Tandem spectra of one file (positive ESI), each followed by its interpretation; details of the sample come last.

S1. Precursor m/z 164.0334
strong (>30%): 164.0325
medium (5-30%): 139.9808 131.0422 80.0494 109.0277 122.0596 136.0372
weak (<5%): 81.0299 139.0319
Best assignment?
Tentative composition C8H6NO3+. Eluted at 2.0 min.

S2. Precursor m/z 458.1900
strong (>30%): 458.1911 [C23H28N3O7+ precursor] 317.1122 [C16H17N2O5+] 138.0903 [C8H12NO+] 321.1072 [C15H17N2O6+] 299.1019 [C16H15N2O4+]
medium (5-30%): 304.0805 [C15H14NO6+] 318.1132 281.0909 [C16H13N2O3+] 300.1050 286.0691 [C15H12NO5+] 168.0643 [C8H10NO3+] 124.0746 [C7H10NO+] 303.0958 [C15H15N2O5+] 139.0937 322.1087
weak (<5%): 319.0935 [C20H15O4+] 253.0940 [C15H13N2O2+] 211.0851 [C13H11N2O+] 305.0845 225.1009 226.0493
What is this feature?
Tentative composition C23H28N3O7+. Confidence 0.82. Eluted at 3.0 min.

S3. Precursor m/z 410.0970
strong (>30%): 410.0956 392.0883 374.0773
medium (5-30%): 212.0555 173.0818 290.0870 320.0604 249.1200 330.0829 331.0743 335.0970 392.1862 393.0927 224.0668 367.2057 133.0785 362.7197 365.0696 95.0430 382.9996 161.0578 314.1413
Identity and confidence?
Composition C20H16N3O7+; not identified further. This scan alone may not settle the call. Eluted at 3.1 min.

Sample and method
Organism or sample type: Homo sapiens
Acquired on: maXis
Preparation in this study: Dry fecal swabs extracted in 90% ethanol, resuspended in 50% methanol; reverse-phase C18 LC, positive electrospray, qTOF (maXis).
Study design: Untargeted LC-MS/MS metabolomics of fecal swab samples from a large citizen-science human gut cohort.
Material: feces
Extract: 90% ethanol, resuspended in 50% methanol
Clinical group: unhealthy (not otherwise specified)
Title: AmericanGut3K dataset
